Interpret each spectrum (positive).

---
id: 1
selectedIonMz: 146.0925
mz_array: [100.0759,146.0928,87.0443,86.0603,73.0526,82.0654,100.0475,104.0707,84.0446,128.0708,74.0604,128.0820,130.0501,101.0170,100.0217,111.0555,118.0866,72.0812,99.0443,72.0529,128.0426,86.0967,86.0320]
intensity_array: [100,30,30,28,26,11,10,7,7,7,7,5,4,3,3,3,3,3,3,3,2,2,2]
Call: Ion C5H12N3O2+, likely [M+H]+ of C5H11N3O2; structure open. RT = 1.2 min

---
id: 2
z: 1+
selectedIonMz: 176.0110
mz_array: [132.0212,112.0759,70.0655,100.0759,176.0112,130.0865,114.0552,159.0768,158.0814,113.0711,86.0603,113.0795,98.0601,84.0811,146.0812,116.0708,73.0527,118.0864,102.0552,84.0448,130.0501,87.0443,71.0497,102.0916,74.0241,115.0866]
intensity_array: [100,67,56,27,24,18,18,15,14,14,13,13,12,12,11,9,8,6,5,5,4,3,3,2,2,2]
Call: Precursor loses CO2 to 132.0212. RT = 1.2 min

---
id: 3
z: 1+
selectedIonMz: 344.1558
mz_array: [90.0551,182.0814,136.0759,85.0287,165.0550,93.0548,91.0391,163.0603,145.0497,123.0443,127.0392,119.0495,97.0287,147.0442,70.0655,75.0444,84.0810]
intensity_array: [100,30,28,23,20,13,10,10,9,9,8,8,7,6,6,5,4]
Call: Candidate ion formulas, none certain: C12H26NO10+ 0.82. If C12H26NO10+: main product ions: 182.0814 C9H12NO3+, 165.0550 C9H9O3+, 163.0603 C6H11O5+, 147.0442 C9H7O2+, 145.0497 C6H9O4+, 127.0392 C6H7O3+, 123.0443 C7H7O2+, 119.0495 C8H7O+, 97.0287 C5H5O2+, 93.0548 C3H9O3+, 91.0391 C3H7O3+, 85.0287 C4H5O2+, 75.0444 C3H7O2+. RT = 1.2 min

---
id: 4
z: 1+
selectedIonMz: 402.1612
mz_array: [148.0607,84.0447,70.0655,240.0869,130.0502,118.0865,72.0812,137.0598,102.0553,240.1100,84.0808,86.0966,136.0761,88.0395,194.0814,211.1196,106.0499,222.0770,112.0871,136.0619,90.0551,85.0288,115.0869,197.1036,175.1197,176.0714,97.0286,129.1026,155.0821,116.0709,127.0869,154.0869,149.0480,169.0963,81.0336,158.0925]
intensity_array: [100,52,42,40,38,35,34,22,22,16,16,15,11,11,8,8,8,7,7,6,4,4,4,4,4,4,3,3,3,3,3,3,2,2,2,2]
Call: Candidate ion formulas, none certain: C14H28NO12+ 0.76. If C14H28NO12+: fragment formulas: 240.0869 C11H14NO5+, 222.0770 C11H12NO4+, 194.0814 C10H12NO3+, 137.0598 C8H9O2+, 85.0288 C4H5O2+. Precursor loses C6H10O5 to 240.1100. RT = 1.2 min

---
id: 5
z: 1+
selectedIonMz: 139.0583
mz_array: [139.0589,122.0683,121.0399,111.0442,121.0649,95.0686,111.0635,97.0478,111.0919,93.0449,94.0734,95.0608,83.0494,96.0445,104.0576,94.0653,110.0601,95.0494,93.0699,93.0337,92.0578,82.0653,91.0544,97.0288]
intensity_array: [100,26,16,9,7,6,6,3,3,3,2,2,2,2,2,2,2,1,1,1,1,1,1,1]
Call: Best ion formula, uncertain: C7H8NO2+. What was isolated is the M+1 isotope of that ion. RT = 1.2 min

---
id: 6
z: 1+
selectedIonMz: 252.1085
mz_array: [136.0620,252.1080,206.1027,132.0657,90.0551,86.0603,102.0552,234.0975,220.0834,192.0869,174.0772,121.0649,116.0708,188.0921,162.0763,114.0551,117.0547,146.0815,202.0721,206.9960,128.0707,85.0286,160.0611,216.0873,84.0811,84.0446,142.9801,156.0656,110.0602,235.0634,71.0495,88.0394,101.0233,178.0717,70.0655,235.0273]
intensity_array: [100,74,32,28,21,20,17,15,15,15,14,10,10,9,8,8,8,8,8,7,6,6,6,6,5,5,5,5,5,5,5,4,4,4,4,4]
label: [null,"C9H18NO7+ (precursor)","C8H16NO5+","C5H10NO3+","C3H8NO2+","C4H8NO+","C4H8NO2+","C9H16NO6+",null,"C7H14NO5+","C7H12NO4+","C8H9O+","C5H10NO2+","C8H14NO4+","C6H12NO4+","C5H8NO2+","C5H9O3+","C6H12NO3+","C8H12NO5+",null,"C6H10NO2+","C4H5O2+","C6H10NO4+","C9H14NO5+","C5H10N+","C4H6NO+",null,"C7H10NO3+","C6H8NO+",null,"C4H7O+","C3H6NO2+","C4H5O3+",null,null,null]
Call: Best ion formula, uncertain: C9H18NO7+. Another ion of the same compound would help confirm this. Estimated probability 0.87. RT = 1.2 min

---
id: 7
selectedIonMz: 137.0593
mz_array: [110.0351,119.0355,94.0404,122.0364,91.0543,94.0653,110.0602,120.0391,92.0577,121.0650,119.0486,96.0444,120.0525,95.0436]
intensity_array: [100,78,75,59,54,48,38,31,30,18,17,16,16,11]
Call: Ion formula C8H9O2+; adduct and structure open. This scan alone may not settle the call. RT = 1.2 min

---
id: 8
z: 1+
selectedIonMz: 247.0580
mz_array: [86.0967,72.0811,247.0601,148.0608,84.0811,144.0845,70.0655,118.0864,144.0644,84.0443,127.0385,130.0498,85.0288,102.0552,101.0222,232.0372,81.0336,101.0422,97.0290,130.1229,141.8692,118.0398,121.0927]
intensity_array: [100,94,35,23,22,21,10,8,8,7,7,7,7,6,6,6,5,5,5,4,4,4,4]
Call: Fragments with one fitting formula: 130.0498 C5H8NO3+, 118.0864 C5H12NO2+, 102.0552 C4H8NO2+, 86.0967 C5H12N+, 85.0288 C4H5O2+, 84.0811 C5H10N+, 84.0443 C4H6NO+, 81.0336 C5H5O+, 72.0811 C4H10N+, 70.0655 C4H8N+. RT = 1.2 min

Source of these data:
Species named by the depositors: Solanum lycopersicum
Instrument: Q Exactive
Run details: extract: methanol-water (1:1); method: Scherzo column, positive ESI, Q Exactive; material: soil
Study: Tomato Endophyte Positive Mode
